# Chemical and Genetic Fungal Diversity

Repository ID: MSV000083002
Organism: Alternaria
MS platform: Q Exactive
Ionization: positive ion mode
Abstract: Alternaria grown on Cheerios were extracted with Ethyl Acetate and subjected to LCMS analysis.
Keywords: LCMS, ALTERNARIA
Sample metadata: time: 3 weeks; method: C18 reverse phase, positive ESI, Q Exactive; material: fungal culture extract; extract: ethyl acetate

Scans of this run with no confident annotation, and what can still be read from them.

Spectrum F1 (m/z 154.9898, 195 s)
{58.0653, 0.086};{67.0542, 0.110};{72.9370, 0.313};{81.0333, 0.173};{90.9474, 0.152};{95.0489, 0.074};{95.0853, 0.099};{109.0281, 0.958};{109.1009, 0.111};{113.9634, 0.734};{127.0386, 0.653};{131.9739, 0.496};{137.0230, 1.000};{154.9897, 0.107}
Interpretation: Probably not a sample metabolite as such: iron adduct ion, FeC4H7N2O+. Confidence 0.93.

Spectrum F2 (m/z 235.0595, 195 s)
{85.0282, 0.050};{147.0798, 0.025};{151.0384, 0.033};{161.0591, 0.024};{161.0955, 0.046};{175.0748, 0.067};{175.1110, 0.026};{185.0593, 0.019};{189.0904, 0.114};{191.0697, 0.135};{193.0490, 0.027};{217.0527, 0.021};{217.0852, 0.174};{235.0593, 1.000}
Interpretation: C12H11O5+; most likely C12H10O5 as [M+H]+. No structure assigned.

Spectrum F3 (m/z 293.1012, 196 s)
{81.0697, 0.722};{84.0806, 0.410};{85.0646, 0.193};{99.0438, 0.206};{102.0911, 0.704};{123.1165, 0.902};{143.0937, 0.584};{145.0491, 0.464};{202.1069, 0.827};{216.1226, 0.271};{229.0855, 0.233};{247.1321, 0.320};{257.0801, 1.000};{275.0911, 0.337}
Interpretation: Precursor loses H2O to 275.0911, 2 H2O to 257.0801, CH2O2 + H2O to 229.0855. Fragments with one fitting formula: 145.0491 C6H9O4+, 123.1165 C9H15+, 102.0911 C5H12NO+, 99.0438 C5H7O2+, 85.0646 C5H9O+, 84.0806 C5H10N+, 81.0697 C6H9+. No confident formula. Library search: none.

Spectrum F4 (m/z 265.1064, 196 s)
{133.0280, 0.103} (C8H5O2+ loss of C6H12O3);{139.0387, 0.151} (C7H7O3+ loss of C7H10O2);{151.0385, 0.227} (C8H7O3+ loss of C6H10O2);{168.0776, 0.248} (C9H12O3+•);{187.0749, 0.099} (C12H11O2+ loss of C2H6O3);{201.0904, 1.000} (C13H13O2+ loss of CH2O2 + H2O);{203.1060, 0.226} (C13H15O2+ loss of CH2O3);{205.0853, 0.268} (C12H13O3+ loss of C2H4O2);{211.0744, 0.125} (C14H11O2+ loss of 3 H2O);{229.0855, 0.642} (C14H13O3+ loss of 2 H2O);{229.1211, 0.380};{247.0956, 0.233} (C14H15O4+ loss of H2O);{247.1324, 0.199};{265.1061, 0.694} (C14H17O5+ precursor)
Interpretation: C14H17O5+; most likely C14H16O5 as [M+H]+. No structure assigned. Confidence 0.85.

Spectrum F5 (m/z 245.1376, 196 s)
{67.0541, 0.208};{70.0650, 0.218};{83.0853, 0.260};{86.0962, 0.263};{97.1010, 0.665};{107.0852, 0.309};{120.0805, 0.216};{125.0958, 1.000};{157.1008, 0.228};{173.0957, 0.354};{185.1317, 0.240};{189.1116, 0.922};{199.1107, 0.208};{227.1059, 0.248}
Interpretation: Precursor loses C6H10O5 to 83.0853. Fragments with one fitting formula: 125.0958 C8H13O+, 120.0805 C8H10N+, 107.0852 C8H11+, 97.1010 C7H13+, 86.0962 C5H12N+, 83.0853 C6H11+, 70.0650 C4H8N+, 67.0541 C5H7+. No confident formula. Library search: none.

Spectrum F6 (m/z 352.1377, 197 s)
{120.0805, 1.000};{123.0800, 0.070} (C8H11O+);{173.0955, 0.068} (C12H13O+ loss of C5H9NO6);{181.0643, 0.073} (C13H9O+ loss of C4H13NO6);{188.0702, 0.593} (C11H10NO2+ loss of C6H12O5);{197.0804, 0.150} (C10H13O4+ loss of C7H9NO3);{205.0968, 0.379};{209.0593, 0.112} (C14H9O2+ loss of C3H13NO5);{241.0854, 0.459} (C15H13O3+ loss of C2H9NO4);{273.1113, 0.101} (C16H17O4+ loss of CH5NO3);{299.0912, 0.271} (C17H15O5+ loss of 2 H2O + NH3);{317.1016, 0.366} (C17H17O6+ loss of H2O + NH3);{333.1307, 0.261};{334.1324, 0.095}
Interpretation: Ion formula probably C17H22NO7+. Confidence 0.61.

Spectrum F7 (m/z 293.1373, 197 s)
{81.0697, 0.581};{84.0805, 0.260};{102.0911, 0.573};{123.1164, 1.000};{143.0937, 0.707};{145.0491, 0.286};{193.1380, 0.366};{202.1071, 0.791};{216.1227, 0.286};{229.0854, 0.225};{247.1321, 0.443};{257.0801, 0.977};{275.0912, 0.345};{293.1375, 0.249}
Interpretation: Precursor loses CH2O2 to 247.1321. Fragments with one fitting formula: 145.0491 C6H9O4+, 123.1164 C9H15+, 102.0911 C5H12NO+, 84.0805 C5H10N+, 81.0697 C6H9+. No confident formula. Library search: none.

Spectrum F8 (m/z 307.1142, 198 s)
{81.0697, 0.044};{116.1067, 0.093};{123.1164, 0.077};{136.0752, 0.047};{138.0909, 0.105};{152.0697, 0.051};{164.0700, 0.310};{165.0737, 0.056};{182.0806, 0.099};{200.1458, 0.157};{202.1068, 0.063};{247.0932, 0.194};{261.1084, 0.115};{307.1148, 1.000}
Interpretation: The ion is C14H20NaO6+. This scan alone may not settle the call.
